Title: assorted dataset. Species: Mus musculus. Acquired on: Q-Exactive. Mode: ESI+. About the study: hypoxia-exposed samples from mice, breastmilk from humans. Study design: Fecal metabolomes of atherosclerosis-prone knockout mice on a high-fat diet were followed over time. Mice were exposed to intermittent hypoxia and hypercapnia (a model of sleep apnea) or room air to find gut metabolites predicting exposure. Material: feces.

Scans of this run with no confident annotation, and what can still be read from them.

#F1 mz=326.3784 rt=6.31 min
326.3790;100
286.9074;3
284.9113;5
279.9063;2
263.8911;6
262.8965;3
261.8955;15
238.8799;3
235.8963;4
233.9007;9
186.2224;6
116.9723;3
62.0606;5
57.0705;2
The ion is C22H48N+. A better scan would help confirm this.

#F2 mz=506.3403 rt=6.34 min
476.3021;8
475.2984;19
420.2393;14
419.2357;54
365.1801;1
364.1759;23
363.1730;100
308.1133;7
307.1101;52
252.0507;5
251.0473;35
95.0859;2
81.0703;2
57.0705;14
Precursor loses CH5N to 475.2984. Small ions: 57.0705 C4H9+. Formula candidates: C29H49NO4P+ 0.28. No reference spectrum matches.

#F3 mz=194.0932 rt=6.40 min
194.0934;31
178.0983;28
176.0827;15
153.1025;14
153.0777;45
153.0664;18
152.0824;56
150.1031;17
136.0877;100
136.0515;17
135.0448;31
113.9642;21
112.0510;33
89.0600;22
Ion C9H12N3O2+, likely [M+H]+ of C9H11N3O2; structure open.
Annotated peaks: 194.0934 precursor | 176.0827 C9H10N3O+ | 153.0664 C7H9N2O2+ | 152.0824 C7H10N3O+ | 150.1031 C8H12N3+ | 136.0877 C7H10N3+ | 136.0515 C6H6N3O+ | 135.0448 C8H7O2+ | 112.0510 C4H6N3O+

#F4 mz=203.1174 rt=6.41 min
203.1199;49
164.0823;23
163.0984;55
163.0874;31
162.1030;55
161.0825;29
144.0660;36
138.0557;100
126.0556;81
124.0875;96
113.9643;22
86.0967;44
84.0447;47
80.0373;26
Small ions: 163.0984 C8H11N4+, 162.1030 C9H12N3+, 161.0825 C8H9N4+, 144.0660 C6H10NO3+, 86.0967 C5H12N+, 84.0447 C4H6NO+. No formula scored well. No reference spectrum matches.

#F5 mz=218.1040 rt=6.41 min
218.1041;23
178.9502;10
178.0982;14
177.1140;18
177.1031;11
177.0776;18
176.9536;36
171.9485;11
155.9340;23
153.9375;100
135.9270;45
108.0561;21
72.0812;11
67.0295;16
Small ions: 108.0561 C5H6N3+, 72.0812 C4H10N+, 67.0295 C3H3N2+. No formula scored well. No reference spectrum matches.

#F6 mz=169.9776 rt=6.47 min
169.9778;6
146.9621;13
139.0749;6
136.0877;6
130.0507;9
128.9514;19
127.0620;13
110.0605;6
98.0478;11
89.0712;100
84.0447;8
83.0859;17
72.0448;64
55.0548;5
No formula scored well. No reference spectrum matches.

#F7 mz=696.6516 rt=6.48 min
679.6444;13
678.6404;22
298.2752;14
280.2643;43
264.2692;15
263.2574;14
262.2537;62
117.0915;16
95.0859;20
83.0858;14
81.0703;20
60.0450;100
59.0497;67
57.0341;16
Ion C43H86NO5+, likely [M+H]+ of C43H85NO5; structure open. Likely class: Sphingolipids.
Annotated peaks: 678.6404 C43H84NO4+ | 298.2752 C18H36NO2+ | 280.2643 C18H34NO+ | 264.2692 C18H34N+ | 262.2537 C18H32N+ | 117.0915 C6H13O2+ | 95.0859 C7H11+ | 83.0858 C6H11+ | 81.0703 C6H9+ | 60.0450 C2H6NO+ | 59.0497 C3H7O+ | 57.0341 C3H5O+

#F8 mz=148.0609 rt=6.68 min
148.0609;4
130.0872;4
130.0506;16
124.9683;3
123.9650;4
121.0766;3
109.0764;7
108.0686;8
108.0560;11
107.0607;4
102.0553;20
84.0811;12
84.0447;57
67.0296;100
The ion is C5H10NO4+.

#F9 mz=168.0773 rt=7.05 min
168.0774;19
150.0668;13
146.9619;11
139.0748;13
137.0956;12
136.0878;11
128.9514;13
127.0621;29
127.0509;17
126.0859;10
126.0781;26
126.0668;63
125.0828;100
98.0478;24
Ion C7H10N3O2+, likely [M+H]+ of C7H9N3O2; structure open.

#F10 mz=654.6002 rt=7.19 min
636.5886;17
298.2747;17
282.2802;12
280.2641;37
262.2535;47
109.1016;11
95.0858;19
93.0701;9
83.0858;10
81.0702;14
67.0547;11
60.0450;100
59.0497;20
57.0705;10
Small ions: 109.1016 C8H13+, 95.0858 C7H11+, 93.0701 C7H9+, 83.0858 C6H11+, 81.0702 C6H9+, 67.0547 C5H7+, 60.0450 C2H6NO+, 59.0497 C3H7O+, 57.0705 C4H9+. No formula scored well. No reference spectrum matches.

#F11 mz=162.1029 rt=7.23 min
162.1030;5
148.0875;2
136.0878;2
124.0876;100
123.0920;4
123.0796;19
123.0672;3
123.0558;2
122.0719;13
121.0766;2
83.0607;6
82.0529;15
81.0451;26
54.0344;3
Best ion formula, uncertain: C9H12N3+.
Annotated peaks: 162.1030 precursor | 124.0876 C6H10N3+ | 123.0796 C6H9N3+• | 122.0719 C6H8N3+ | 83.0607 C4H7N2+ | 81.0451 C4H5N2+

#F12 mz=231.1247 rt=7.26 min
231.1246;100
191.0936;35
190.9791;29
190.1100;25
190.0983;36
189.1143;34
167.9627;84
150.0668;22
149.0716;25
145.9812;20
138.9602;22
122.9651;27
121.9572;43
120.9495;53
Best ion formula, uncertain: C12H15N4O+. This spectrum alone may not be enough to confirm it.

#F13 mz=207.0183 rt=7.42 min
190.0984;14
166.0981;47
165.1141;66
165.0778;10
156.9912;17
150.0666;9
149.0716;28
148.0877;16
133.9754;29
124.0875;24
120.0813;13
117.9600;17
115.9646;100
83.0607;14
Reads as inorganic or metal-containing ion. A better scan would help confirm this.

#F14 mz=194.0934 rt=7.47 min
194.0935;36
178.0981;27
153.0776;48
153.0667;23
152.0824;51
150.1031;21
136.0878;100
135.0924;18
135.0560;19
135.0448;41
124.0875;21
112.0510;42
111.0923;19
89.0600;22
Ion C9H12N3O2+, likely [M+H]+ of C9H11N3O2; structure open.
Annotated peaks: 194.0935 precursor | 153.0667 C7H9N2O2+ | 152.0824 C7H10N3O+ | 150.1031 C8H12N3+ | 136.0878 C7H10N3+ | 135.0924 C8H11N2+ | 135.0560 C7H7N2O+ | 135.0448 C8H7O2+ | 124.0875 C6H10N3+ | 112.0510 C4H6N3O+ | 111.0923 C6H11N2+

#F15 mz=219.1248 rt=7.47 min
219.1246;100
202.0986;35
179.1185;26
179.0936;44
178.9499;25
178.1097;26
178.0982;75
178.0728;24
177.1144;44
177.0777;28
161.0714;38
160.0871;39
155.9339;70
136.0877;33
Best ion formula, uncertain: C11H15N4O+. Another ion of the same compound would help confirm this.
Annotated peaks: 219.1246 precursor | 202.0986 C11H12N3O+ | 179.1185 C10H15N2O+ | 179.0936 C8H11N4O+ | 178.0982 C9H12N3O+ | 177.0777 C8H9N4O+ | 161.0714 C9H9N2O+ | 160.0871 C9H10N3+ | 136.0877 C7H10N3+

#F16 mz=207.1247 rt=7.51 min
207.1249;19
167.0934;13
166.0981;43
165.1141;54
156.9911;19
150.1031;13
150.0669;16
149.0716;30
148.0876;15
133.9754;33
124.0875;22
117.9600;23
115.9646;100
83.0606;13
The ion is C10H15N4O+. A better scan would help confirm this.
Annotated peaks: 207.1249 precursor | 167.0934 C7H11N4O+ | 166.0981 C8H12N3O+ | 165.1141 C8H13N4+ | 150.1031 C8H12N3+ | 150.0669 C7H8N3O+ | 149.0716 C8H9N2O+ | 148.0876 C8H10N3+ | 124.0875 C6H10N3+ | 83.0606 C4H7N2+

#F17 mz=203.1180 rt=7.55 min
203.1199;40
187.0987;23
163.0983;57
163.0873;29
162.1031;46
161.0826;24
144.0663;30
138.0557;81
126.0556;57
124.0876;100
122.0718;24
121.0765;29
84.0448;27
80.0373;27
Best ion formula, uncertain: C12H15N2O+. This spectrum alone may not be enough to confirm it.

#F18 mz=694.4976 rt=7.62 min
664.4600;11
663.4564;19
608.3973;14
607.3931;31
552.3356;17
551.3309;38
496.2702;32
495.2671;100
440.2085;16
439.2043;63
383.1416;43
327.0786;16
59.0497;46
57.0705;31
Precursor loses CH5N to 663.4564. Small ions: 59.0497 C3H7O+, 57.0705 C4H9+. No formula scored well. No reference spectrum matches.

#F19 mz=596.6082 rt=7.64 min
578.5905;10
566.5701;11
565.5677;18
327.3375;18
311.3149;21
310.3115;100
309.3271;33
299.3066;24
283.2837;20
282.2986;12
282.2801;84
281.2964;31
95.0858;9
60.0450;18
Best ion formula, uncertain: C37H78N3O2+.
Candidates for C37H74N2O2 [M+NH4]+, with the chance of each: N-[2-(heptadecanoylamino)ethyl]octadecanamide, CCCCCCCCCCCCCCCCCC(=O)NCCNC(=O)CCCCCCCCCCCCCCCC (0.50) | none of these (0.50)
Annotated peaks: 565.5677 C36H73N2O2+ | 327.3375 C20H43N2O+ | 310.3115 C20H40NO+ | 309.3271 C20H41N2+ | 299.3066 C18H39N2O+ | 282.2801 C18H36NO+ | 281.2964 C18H37N2+ | 95.0858 C7H11+ | 60.0450 C2H6NO+

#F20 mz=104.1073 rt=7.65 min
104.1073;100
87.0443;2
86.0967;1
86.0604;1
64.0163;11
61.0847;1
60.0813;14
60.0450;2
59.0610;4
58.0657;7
Tentatively Choline, C[N+](C)(C)CCO or a related isomer (C5H14NO, [M]+). Likely class: Organonitrogen compounds.
Candidates for C5H14NO [M]+, with the chance of each: Choline, C[N+](C)(C)CCO (0.46) | none of these (0.54)
Annotated peaks: 104.1073 precursor | 60.0813 C3H10N+ | 60.0450 C2H6NO+ | 58.0657 C3H8N+

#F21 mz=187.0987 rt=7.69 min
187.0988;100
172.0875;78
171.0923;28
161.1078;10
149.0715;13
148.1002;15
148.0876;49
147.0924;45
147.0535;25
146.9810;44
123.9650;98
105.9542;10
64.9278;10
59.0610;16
Small ions: 172.0875 C10H10N3+, 59.0610 C2H7N2+. No formula scored well. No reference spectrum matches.

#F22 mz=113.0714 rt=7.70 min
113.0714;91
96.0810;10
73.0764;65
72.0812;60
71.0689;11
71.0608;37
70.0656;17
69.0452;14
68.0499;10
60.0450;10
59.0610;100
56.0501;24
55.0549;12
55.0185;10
Ion C5H9N2O+, likely [M+H]+ of C5H8N2O; structure open.
Candidates for C5H8N2O [M+H]+, with the chance of each: 2-methyl-4,5-dihydro-1H-pyrimidin-6-one, CC1=NCCC(=O)N1 (0.18) | N-(1-aminoethylidene)prop-2-enamide, C=CC(=O)N=C(C)N (0.04) | 6-Methyl-2,3,4,5-tetrahydropyridazin-3-one, CC1=NNC(=O)CC1 (0.04) | none of these (0.74)
Annotated peaks: 113.0714 precursor | 71.0608 C3H7N2+ | 70.0656 C4H8N+ | 69.0452 C3H5N2+ | 68.0499 C4H6N+ | 60.0450 C2H6NO+ | 59.0610 C2H7N2+ | 56.0501 C3H6N+ | 55.0549 C4H7+ | 55.0185 C3H3O+

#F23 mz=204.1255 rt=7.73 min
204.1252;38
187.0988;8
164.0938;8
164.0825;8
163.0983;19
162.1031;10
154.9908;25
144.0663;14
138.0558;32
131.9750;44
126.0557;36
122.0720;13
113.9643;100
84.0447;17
Best ion formula, uncertain: C10H14N5+. This spectrum alone may not be enough to confirm it. Much of the strong signal is not assigned to this ion.

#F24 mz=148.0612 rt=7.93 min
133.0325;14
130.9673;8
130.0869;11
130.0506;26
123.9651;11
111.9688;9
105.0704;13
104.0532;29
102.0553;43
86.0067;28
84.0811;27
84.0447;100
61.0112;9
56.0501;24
Tentatively glutamic acid, NC(CCC(=O)O)C(=O)O (C5H9NO4, [M+H]+).
Candidates for C5H9NO4 [M+H]+, with the chance of each: glutamic acid, NC(CCC(=O)O)C(=O)O (0.58) | none of these (0.42)
Annotated peaks: 130.0506 C5H8NO3+ | 102.0553 C4H8NO2+ | 84.0447 C4H6NO+ | 56.0501 C3H6N+

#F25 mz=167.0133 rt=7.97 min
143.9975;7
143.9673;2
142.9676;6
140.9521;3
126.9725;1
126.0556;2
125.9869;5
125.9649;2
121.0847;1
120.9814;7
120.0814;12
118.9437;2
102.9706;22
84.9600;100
Likely calcium adduct ion: CaC5H7N2O2+.

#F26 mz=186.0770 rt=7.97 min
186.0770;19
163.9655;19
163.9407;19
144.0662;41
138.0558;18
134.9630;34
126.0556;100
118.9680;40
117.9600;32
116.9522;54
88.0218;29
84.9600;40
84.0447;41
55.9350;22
The ion is C8H12NO4+. Much of the strong signal is not assigned to this ion.

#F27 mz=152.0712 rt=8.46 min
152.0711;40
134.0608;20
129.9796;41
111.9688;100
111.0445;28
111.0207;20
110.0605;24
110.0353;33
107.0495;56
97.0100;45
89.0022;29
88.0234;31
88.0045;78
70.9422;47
Ion C8H10NO2+, likely [M+H]+ of C8H9NO2; structure open. Much of the strong signal is not assigned to this ion.

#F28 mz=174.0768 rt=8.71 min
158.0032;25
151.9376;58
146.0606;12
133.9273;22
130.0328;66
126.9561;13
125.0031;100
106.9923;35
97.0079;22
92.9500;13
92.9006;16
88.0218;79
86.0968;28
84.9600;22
Best ion formula, uncertain: C7H12NO4+. This spectrum alone may not be enough to confirm it. Much of the strong signal is not assigned to this ion.

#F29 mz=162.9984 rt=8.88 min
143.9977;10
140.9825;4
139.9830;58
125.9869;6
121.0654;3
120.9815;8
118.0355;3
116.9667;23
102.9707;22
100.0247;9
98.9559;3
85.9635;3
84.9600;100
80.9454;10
Reads as inorganic or metal-containing ion.

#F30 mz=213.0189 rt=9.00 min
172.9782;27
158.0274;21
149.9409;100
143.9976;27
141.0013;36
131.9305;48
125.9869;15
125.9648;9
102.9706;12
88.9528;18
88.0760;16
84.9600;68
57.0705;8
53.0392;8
Reads as inorganic or metal-containing ion.
